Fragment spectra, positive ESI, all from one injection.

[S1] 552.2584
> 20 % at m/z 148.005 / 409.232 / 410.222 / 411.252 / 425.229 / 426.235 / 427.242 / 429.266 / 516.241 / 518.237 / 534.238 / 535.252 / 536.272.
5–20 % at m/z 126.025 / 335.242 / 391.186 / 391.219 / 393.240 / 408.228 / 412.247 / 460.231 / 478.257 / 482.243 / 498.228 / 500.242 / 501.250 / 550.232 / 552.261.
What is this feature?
Best ion formula, uncertain: C26H43NNaO8S+. Class: Steroids and steroid derivatives. It comes off at 3.7 min.
Assigned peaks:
  552.261 C26H43NNaO8S+ (precursor)
  478.257 C24H41NNaO5S+ loss of C2H2O3
  427.242 C24H36NaO5+ loss of C2H7NO3S
  410.222 C18H36NO7S+ loss of C8H7NaO
  148.005 C4H6NO3S+

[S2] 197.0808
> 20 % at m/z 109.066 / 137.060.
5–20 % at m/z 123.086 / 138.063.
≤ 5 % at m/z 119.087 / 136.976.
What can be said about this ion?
Best ion formula, uncertain: C10H13O4+. The call may need more than this one scan. It comes off at 2.8 min.
Assigned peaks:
  137.060 C8H9O2+ loss of C2H4O2
  109.066 C7H9O+ loss of C3H4O3

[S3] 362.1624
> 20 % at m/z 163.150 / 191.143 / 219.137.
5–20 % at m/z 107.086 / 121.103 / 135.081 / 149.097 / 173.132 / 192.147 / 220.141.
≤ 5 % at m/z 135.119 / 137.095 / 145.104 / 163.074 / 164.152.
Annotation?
Best ion formula, uncertain: C16H28NO6S+. It comes off at 3.7 min.
Assigned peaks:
  219.137 C14H19O2+ loss of C2H9NO4S
  191.143 C13H19O+ loss of C3H9NO5S
  173.132 C13H17+ loss of C3H11NO6S
  149.097 C10H13O+
  137.095 C9H13O+
  135.081 C9H11O+
  107.086 C8H11+

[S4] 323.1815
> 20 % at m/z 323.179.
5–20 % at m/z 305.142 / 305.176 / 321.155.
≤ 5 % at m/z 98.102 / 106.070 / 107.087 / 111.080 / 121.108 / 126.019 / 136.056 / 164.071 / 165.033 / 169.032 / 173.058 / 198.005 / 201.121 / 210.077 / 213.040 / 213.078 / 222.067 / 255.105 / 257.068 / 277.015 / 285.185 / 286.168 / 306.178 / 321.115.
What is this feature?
Unassigned. It comes off at 3.1 min.

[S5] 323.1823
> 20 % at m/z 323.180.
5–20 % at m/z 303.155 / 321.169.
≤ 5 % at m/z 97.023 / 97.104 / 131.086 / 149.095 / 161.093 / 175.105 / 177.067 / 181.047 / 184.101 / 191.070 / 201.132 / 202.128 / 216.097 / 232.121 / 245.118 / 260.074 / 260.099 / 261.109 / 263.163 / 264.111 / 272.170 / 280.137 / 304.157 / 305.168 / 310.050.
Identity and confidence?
Best ion formula, uncertain: C16H28NaO5+. It comes off at 3.6 min.

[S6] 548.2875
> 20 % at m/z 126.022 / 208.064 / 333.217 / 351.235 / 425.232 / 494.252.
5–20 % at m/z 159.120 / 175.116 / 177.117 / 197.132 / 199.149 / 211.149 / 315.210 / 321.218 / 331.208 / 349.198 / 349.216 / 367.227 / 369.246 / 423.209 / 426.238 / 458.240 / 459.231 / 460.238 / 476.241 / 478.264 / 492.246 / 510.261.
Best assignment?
Best ion formula, uncertain: C26H46NO9S+. Class: Steroids and steroid derivatives. It comes off at 3.5 min.
Assigned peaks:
  460.238 C22H38NO7S+ loss of C4H8O2
  425.232 C23H37O5S+ loss of C3H9NO4
  211.149 C16H19+
  208.064 C7H14NO4S+
  199.149 C15H19+
  197.132 C15H17+
  159.120 C9H19S+
  126.022 C2H8NO3S+

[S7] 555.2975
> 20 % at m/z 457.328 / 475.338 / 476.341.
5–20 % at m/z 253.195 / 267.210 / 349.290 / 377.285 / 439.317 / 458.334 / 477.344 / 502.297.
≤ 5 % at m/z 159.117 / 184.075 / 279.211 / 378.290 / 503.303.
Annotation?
Tentatively 5b-Cyprinol sulfate, CC(CCCC(CO)COS(=O)(=O)O)C1CCC2C3C(O)CC4CC(O)CCC4(C)C3CC(O)C12C or a related isomer (C27H48O8S, [M+Na]+). Class: Steroids and steroid derivatives. It comes off at 4.8 min.
Assigned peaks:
  475.338 C27H48NaO5+ loss of SO3
  457.328 C27H46NaO4+ loss of H2O4S

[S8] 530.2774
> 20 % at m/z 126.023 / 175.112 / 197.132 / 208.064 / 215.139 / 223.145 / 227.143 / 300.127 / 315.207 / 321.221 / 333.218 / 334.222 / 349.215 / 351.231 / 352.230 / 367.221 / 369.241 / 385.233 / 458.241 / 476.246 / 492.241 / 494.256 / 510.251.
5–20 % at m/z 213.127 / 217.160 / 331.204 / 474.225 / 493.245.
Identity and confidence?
Ion C26H44NO8S+, likely [M+H]+ of C26H43NO8S; structure open. Class: Steroids and steroid derivatives. It comes off at 3.5 min.
Assigned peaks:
  494.256 C26H40NO6S+ loss of 2 H2O
  476.246 C26H38NO5S+ loss of 3 H2O
  369.241 C24H33O3+ loss of C2H11NO5S
  351.231 C24H31O2+ loss of C2H13NO6S
  349.215 C24H29O2+ loss of C2H15NO6S
  333.218 C24H29O+ loss of C2H15NO7S
  331.204 C24H27O+ loss of C2H17NO7S
  321.221 C23H29O+
  300.127 C14H22NO4S+
  227.143 C16H19O+
  217.160 C15H21O+
  213.127 C15H17O+
  208.064 C7H14NO4S+
  197.132 C15H17+
  175.112 C12H15O+
  126.023 C2H8NO3S+
Ranked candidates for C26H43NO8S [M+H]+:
  0.24 CC(C=CC(=O)NCCS(=O)(=O)O)C1CCC2C3C(O)C(O)C4CC(O)CCC4(C)C3CC(O)C12C
  0.76 not listed

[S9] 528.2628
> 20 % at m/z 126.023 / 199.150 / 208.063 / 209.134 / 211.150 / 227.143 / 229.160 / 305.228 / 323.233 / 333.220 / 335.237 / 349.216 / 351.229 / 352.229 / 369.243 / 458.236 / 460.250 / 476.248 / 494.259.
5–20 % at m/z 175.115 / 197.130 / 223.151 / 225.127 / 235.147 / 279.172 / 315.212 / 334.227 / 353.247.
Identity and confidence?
Best ion formula, uncertain: C26H42NO8S+. Class: Steroids and steroid derivatives. It comes off at 3.8 min.
Assigned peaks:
  353.247 C24H33O2+ loss of C2H9NO6S
  351.229 C24H31O2+ loss of C2H11NO6S
  333.220 C24H29O+ loss of C2H13NO7S
  279.172 C20H23O+
  235.147 C18H19+
  229.160 C13H25OS+
  227.143 C16H19O+
  225.127 C16H17O+
  223.151 C14H23S+
  211.150 C13H23S+
  209.134 C16H17+
  208.063 C7H14NO4S+
  199.150 C12H23S+
  175.115 C9H19OS+
  126.023 C2H8NO3S+

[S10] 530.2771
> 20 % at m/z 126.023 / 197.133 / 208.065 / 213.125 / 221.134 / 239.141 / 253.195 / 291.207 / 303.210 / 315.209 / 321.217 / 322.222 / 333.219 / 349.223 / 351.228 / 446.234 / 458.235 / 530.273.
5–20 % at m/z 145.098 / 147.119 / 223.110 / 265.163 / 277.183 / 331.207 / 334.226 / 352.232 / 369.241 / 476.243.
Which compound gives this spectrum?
Best ion formula, uncertain: C26H44NO8S+. Class: Steroids and steroid derivatives. It comes off at 3.4 min.
Assigned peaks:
  530.273 C26H44NO8S+ (precursor)
  458.235 C26H36NO4S+ loss of H8O4
  446.234 C25H36NO4S+ loss of CH8O4
  369.241 C24H33O3+ loss of C2H11NO5S
  349.223 C17H33O7+ loss of C9H11NOS
  333.219 C24H29O+ loss of C2H15NO7S
  315.209 C24H27+
  303.210 C23H27+
  277.183 C14H29O3S+
  253.195 C19H25+
  239.141 C17H19O+
  223.110 C16H15O+
  221.134 C17H17+
  208.065 C7H14NO4S+
  197.133 C15H17+
  147.119 C8H19S+

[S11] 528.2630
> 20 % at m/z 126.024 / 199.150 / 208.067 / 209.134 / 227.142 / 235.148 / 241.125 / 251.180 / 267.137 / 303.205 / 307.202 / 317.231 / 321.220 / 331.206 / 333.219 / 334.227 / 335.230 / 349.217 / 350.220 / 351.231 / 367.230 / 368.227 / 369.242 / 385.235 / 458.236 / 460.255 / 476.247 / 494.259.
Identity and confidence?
Best ion formula, uncertain: C26H42NO8S+. Class: Steroids and steroid derivatives. This scan alone may not settle the call. It comes off at 3.6 min.
Assigned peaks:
  385.235 C24H33O4+ loss of C2H9NO4S
  369.242 C24H33O3+ loss of C2H9NO5S
  351.231 C24H31O2+ loss of C2H11NO6S
  333.219 C24H29O+ loss of C2H13NO7S
  321.220 C23H29O+
  267.137 C18H19O2+
  251.180 C19H23+
  241.125 C13H21O2S+
  235.148 C18H19+
  227.142 C16H19O+
  209.134 C13H21S+
  199.150 C12H23S+

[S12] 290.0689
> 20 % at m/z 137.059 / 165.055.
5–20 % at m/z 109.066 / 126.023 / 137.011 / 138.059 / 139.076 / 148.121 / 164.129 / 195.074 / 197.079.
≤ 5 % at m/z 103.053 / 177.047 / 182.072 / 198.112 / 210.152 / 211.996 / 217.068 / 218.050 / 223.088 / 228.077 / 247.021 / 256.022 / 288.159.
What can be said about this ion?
Ion C11H16NO6S+, likely [M+H]+ of C11H15NO6S; structure open. It comes off at 2.6 min.
Assigned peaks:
  198.112 C10H16NO3+ loss of CO3S
  197.079 C10H13O4+ loss of CH3NO2S
  165.055 C9H9O3+ loss of C2H7NO3S
  139.076 C8H11O2+ loss of C3H5NO4S
  138.059 C4H12NO2S+ loss of C7H4O4
  137.059 C8H9O2+ loss of C3H7NO4S
  126.023 C2H8NO3S+ loss of C9H8O3
  103.053 C8H7+ loss of C3H9NO6S

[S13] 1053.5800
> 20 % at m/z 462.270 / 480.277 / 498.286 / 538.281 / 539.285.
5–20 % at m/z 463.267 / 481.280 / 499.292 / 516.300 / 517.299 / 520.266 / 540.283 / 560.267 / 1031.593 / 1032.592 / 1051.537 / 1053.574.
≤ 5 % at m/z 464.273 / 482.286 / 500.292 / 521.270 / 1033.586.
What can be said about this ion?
Composition C52H90N2NaO14S2+; not identified further. It comes off at 4.3 min.

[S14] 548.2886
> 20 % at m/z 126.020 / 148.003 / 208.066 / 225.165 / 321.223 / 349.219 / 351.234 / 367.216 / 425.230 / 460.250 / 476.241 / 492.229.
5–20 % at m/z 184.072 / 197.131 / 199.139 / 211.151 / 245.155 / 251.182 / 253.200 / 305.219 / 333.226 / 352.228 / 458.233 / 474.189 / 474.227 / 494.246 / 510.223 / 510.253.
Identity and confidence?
Best ion formula, uncertain: C26H46NO9S+. Class: Steroids and steroid derivatives. It comes off at 3.7 min.
Assigned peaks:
  492.229 C22H38NO9S+ loss of C4H8
  367.216 C17H35O6S+ loss of C9H11NO3
  253.200 C16H29S+
  251.182 C16H27S+
  225.165 C17H21+
  211.151 C13H23S+
  197.131 C15H17+

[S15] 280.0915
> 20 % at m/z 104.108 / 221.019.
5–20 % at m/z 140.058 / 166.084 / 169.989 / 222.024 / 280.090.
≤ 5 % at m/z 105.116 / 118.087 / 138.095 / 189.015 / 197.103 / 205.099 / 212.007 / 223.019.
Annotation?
Likely Glycero-3-phosphocholine, C[N+](C)(C)CCOP(=O)([O-])OCC(O)CO (C8H20NO6P, [M+Na]+). Class: Glycerophospholipids. It comes off at 0.3 min.
Assigned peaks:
  280.090 C8H20NNaO6P+ (precursor)
  221.019 C5H11NaO6P+ (*CCOP(=O)([O-])OCC(O)CO)
  118.087 C5H12NO2+ loss of C3H8NaO4P
Ranked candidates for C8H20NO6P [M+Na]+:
  0.82 Glycero-3-phosphocholine, C[N+](C)(C)CCOP(=O)([O-])OCC(O)CO
  0.07 beta-glycerylphosphocholine, C[N+](C)(C)CCOP(=O)([O-])OC(CO)CO
  0.11 not listed

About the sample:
Source given for the study: animalia
Acquired on: maXis
Preparation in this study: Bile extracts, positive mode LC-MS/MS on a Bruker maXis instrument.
Method: positive mode LC-MS/MS, maXis
Material: bile
Study: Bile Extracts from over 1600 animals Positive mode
